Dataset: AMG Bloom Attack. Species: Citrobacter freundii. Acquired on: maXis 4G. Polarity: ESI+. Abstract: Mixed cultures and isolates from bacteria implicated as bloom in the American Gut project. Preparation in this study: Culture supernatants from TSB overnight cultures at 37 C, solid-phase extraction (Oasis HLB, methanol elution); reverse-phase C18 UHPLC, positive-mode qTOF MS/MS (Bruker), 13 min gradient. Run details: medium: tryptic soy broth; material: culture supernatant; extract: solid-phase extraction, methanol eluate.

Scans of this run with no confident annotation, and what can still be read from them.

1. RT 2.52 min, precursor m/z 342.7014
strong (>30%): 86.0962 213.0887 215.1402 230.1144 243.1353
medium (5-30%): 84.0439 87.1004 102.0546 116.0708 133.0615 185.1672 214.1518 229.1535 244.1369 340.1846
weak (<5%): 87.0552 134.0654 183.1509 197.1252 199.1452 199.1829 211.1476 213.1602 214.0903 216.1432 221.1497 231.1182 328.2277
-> Fragments with one fitting formula: 116.0708 C5H10NO2+, 102.0546 C4H8NO2+, 86.0962 C5H12N+. Possible markers: 86.0962 (leucine or isoleucine immonium).

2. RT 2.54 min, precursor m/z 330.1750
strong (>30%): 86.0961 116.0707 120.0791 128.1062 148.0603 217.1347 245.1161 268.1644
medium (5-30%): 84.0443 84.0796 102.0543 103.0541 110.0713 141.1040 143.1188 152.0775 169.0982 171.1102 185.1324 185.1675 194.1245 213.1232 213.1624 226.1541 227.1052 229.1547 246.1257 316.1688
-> Fragments with one fitting formula: 143.1188 C7H15N2O+, 116.0707 C5H10NO2+, 103.0541 C8H7+, 102.0543 C4H8NO2+, 86.0961 C5H12N+, 84.0796 C5H10N+. Possible markers: 86.0961 (leucine or isoleucine immonium).

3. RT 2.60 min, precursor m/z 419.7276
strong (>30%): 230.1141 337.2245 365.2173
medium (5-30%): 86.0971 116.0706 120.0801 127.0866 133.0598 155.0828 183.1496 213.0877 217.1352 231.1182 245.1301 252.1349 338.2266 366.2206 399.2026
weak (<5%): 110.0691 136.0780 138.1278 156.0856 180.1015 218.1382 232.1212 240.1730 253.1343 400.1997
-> Fragments with one fitting formula: 116.0706 C5H10NO2+, 86.0971 C5H12N+.

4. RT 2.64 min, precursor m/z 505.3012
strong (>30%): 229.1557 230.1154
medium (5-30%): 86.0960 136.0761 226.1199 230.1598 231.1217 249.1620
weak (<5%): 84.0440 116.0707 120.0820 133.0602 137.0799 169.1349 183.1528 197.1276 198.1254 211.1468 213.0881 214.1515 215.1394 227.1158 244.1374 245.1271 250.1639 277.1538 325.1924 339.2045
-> Ion C26H41N4O6+, likely [M+H]+ of C26H40N4O6; structure open. Confidence 0.88.
Peak assignments: m/z 277.1538 C15H21N2O3+ | m/z 249.1620 C19H21+ | m/z 229.1557 C11H21N2O3+ | m/z 213.0881 C9H13N2O4+ | m/z 136.0761 C8H10NO+ | m/z 86.0960 C5H12N+

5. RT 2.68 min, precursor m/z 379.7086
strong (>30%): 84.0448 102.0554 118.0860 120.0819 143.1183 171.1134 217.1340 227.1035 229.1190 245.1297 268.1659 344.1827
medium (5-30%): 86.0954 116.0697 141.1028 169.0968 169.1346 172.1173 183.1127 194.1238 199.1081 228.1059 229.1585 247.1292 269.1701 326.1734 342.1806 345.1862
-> Fragments with one fitting formula: 169.1346 C9H17N2O+, 118.0860 C5H12NO2+, 116.0697 C5H10NO2+, 102.0554 C4H8NO2+, 86.0954 C5H12N+, 84.0448 C4H6NO+. Possible markers: 84.0448 (glutamate or glutamine fragment).

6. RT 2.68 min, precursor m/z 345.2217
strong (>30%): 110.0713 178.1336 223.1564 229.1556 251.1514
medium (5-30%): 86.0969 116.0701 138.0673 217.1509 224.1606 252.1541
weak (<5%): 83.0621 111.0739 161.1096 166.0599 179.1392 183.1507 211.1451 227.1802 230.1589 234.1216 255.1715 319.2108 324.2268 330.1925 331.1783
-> Probably not a sample metabolite as such: magnesium adduct ion, MgC13H34N2O5Na+. Confidence 0.51.

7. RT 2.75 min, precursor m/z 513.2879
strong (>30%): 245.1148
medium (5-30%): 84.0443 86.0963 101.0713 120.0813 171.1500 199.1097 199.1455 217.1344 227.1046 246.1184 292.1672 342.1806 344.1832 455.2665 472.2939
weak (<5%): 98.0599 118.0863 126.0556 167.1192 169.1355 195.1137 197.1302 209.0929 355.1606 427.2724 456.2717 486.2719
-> Fragments with one fitting formula: 101.0713 C4H9N2O+, 86.0963 C5H12N+.

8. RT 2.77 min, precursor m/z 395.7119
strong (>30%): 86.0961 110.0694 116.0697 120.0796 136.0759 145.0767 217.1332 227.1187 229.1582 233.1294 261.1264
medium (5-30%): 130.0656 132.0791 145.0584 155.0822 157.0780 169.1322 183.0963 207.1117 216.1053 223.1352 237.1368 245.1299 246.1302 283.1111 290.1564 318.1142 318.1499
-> Fragments with one fitting formula: 116.0697 C5H10NO2+, 86.0961 C5H12N+. Possible markers: 86.0961 (leucine or isoleucine immonium).

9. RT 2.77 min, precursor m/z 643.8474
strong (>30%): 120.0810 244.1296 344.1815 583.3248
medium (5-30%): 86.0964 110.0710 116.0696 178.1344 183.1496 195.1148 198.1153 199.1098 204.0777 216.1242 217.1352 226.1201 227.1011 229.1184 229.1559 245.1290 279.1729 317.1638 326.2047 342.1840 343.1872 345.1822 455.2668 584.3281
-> Fragments with one fitting formula: 120.0810 C8H10N+, 116.0696 C5H10NO2+, 86.0964 C5H12N+. Possible markers: 120.0810 (phenylalanine immonium), 86.0964 (leucine or isoleucine immonium).

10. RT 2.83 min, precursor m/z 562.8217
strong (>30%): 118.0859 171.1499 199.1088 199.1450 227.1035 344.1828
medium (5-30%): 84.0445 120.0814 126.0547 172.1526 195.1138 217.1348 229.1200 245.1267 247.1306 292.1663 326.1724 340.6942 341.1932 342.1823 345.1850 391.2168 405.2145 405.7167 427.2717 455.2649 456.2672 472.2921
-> Fragments with one fitting formula: 118.0859 C5H12NO2+, 84.0445 C4H6NO+.

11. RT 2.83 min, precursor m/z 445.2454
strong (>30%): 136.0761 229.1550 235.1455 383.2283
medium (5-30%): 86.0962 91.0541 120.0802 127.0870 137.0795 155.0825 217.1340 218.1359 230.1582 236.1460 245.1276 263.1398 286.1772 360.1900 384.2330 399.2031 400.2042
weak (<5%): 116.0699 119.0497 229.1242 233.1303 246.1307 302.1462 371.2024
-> Neutral losses: C2H6O to 399.2031. Fragments with one fitting formula: 86.0962 C5H12N+.

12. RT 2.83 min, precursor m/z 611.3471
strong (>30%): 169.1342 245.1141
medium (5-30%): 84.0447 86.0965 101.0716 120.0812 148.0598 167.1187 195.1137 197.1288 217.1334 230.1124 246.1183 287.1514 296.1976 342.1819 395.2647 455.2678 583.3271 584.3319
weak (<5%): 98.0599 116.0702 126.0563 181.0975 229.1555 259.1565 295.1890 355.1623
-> Fragments with one fitting formula: 120.0812 C8H10N+, 101.0716 C4H9N2O+, 86.0965 C5H12N+, 84.0447 C4H6NO+. Possible markers: 120.0812 (phenylalanine immonium), 86.0965 (leucine or isoleucine immonium).

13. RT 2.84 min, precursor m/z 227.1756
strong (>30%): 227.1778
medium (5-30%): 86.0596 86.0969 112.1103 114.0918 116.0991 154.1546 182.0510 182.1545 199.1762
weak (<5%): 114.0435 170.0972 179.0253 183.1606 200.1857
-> Possibly a dimer of the ion at 114.0918. Neutral losses: CH3NO to 182.1545. Fragments with one fitting formula: 112.1103 C7H14N+, 86.0969 C5H12N+, 86.0596 C4H8NO+. Possible markers: 86.0969 (leucine or isoleucine immonium). Tentative formulas, best first: C12H23N2O2+, score 0.45.

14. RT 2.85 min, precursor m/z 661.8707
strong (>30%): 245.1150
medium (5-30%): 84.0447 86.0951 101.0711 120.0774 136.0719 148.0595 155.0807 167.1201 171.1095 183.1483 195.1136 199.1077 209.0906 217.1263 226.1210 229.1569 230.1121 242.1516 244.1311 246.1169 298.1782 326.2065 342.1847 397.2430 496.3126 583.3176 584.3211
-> Fragments with one fitting formula: 101.0711 C4H9N2O+, 86.0951 C5H12N+, 84.0447 C4H6NO+. Possible markers: 86.0951 (leucine or isoleucine immonium).

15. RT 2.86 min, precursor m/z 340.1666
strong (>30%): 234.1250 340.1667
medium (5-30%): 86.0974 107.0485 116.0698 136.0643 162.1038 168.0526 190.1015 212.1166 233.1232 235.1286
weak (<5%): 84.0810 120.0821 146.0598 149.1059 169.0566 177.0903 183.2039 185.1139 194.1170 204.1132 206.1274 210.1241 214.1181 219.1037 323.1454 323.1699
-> Tentative composition C19H22N3O3+. Confidence 0.55.
Peak assignments: m/z 340.1667 C19H22N3O3+ (precursor) | m/z 214.1181 C9H16N3O3+ | m/z 212.1166 C13H14N3+ | m/z 210.1241 C10H16N3O2+ | m/z 206.1274 C11H16N3O+ | m/z 194.1170 C11H16NO2+ | m/z 149.1059 C9H13N2+ | m/z 146.0598 C9H8NO+ | m/z 116.0698 C5H10NO2+ | m/z 107.0485 C7H7O+ | m/z 86.0974 C5H12N+ | m/z 84.0810 C5H10N+

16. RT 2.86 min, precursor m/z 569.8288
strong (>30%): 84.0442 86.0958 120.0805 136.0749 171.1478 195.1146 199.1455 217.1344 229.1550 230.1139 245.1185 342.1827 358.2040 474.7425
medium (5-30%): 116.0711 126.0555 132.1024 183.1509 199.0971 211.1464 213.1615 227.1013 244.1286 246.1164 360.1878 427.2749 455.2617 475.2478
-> Fragments with one fitting formula: 116.0711 C5H10NO2+, 86.0958 C5H12N+. Possible markers: 86.0958 (leucine or isoleucine immonium).

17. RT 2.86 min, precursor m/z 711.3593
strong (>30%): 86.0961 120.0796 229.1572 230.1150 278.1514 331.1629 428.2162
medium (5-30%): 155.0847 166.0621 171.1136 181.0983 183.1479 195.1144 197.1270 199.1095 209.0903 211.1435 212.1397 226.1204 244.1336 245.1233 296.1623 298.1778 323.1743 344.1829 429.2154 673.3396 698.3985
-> Fragments with one fitting formula: 86.0961 C5H12N+. Possible markers: 86.0961 (leucine or isoleucine immonium).

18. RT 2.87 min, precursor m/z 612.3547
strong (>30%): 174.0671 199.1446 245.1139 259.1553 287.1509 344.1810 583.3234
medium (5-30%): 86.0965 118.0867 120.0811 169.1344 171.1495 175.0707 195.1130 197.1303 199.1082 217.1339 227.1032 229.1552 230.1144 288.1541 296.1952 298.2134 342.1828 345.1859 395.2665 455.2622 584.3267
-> Fragments with one fitting formula: 120.0811 C8H10N+, 118.0867 C5H12NO2+, 86.0965 C5H12N+. Possible markers: 120.0811 (phenylalanine immonium).

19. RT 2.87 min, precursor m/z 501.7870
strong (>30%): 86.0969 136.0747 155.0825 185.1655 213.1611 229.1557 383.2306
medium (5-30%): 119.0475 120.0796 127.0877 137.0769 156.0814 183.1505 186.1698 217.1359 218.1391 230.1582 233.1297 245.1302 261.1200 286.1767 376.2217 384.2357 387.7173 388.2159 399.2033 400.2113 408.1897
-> Fragments with one fitting formula: 127.0877 C6H11N2O+, 86.0969 C5H12N+. Possible markers: 86.0969 (leucine or isoleucine immonium).
